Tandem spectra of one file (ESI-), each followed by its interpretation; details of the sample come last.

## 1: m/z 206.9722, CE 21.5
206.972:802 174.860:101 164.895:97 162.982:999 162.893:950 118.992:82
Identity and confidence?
Reads as inorganic or metal-containing ion. The spectrum may be mixed. RT 10.1 min.

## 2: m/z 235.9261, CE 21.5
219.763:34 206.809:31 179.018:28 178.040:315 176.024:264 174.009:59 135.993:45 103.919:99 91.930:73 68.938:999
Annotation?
Reads as inorganic or metal-containing ion. A better scan would help confirm this. The spectrum may be mixed. RT 10.1 min.

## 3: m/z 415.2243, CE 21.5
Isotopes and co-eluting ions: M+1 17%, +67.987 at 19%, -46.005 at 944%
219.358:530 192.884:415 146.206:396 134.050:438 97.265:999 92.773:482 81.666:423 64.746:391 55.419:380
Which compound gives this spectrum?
Ion formula probably C23H31N2O5-. This ion alone may not settle the call. Some main peaks are unassigned, so the spectrum may be mixed. RT 10.2 min.

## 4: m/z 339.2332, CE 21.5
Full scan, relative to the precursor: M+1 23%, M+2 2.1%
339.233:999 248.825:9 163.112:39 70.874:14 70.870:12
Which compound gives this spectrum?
[M-H]- of C23H32O2, probably 2,2`-Methylenebis(6-tert-butyl-p-cresol), Cc1cc(Cc2cc(C)cc(C(C)(C)C)c2O)c(O)c(C(C)(C)C)c1. RT 10.2 min.

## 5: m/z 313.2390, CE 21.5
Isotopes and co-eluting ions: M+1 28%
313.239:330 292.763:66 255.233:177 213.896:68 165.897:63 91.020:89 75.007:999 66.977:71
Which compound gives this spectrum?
Likely formula C18H34O4 ([M-H]-, ion C18H33O4-). Some main peaks are unassigned, so the spectrum may be mixed. RT 10.2 min.

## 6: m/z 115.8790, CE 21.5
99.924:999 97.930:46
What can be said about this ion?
Reads as inorganic or metal-containing ion. A better scan would help confirm this. The spectrum may be mixed. RT 10.2 min.

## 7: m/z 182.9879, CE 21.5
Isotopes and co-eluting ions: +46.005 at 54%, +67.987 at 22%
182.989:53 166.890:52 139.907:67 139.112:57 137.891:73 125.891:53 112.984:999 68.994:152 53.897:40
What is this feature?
Reads as inorganic or metal-containing ion. RT 10.1 min.

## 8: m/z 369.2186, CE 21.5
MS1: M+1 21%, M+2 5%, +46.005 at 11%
364.854:192 295.181:999[C19H23N2O- (loss of C3H6O2)] 269.332:175 233.166:769[C14H21N2O-] 149.941:155 100.878:162
Which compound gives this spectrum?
Ion formula probably C22H29N2O3-. A better scan would help confirm this. RT 10.1 min.

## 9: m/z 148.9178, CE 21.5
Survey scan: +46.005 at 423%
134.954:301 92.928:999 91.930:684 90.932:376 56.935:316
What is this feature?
Reads as inorganic or metal-containing ion. RT 10.1 min.

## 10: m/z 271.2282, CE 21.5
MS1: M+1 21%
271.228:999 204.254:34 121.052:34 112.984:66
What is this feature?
Ion formula probably C16H31O3-. RT 10.1 min.

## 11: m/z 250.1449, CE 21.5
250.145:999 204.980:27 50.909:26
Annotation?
Reads as inorganic or metal-containing ion. A better scan would help confirm this. RT 10.2 min.

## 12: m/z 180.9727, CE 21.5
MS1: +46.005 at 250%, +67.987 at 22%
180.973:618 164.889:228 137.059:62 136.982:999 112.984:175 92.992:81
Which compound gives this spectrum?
Reads as inorganic or metal-containing ion. RT 10.1 min.

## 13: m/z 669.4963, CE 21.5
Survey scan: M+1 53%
669.498:590[precursor] 527.396:682[C30H55O7-] 444.921:73 436.973:78 403.233:493[C20H35O8-] 367.907:64 300.187:68 283.265:252[C18H35O2-] 261.135:110 243.124:103[C12H19O5-] 187.097:155[C9H15O4-] 169.085:80 159.102:175[C8H15O3-] 128.074:64 125.096:999 121.103:63 66.938:59
What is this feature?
The ion is C38H69O9-. RT 10.2 min.

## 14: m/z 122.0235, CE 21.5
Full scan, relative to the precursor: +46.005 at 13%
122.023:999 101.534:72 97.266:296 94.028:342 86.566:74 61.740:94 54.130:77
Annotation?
Reads as inorganic or metal-containing ion. A better scan would help confirm this. RT 10.1 min.

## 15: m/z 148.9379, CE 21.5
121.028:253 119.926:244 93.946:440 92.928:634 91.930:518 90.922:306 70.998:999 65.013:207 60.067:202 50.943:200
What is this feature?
Reads as inorganic or metal-containing ion. The spectrum may be mixed. RT 10.1 min.

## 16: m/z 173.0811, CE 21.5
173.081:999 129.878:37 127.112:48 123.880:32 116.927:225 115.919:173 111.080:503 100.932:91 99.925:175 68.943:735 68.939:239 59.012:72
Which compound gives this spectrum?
Reads as inorganic or metal-containing ion. A better scan would help confirm this. RT 10.2 min.

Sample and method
Organism or sample type: Solanum lycopersicum
MS platform: Thermo Q Exactive Plus Orbitrap
Treatment: control (no waterlogging)
Material: roots
Extract: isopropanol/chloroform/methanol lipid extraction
Strain: Moneymaker
Method: C30 reversed phase, negative mode
Sample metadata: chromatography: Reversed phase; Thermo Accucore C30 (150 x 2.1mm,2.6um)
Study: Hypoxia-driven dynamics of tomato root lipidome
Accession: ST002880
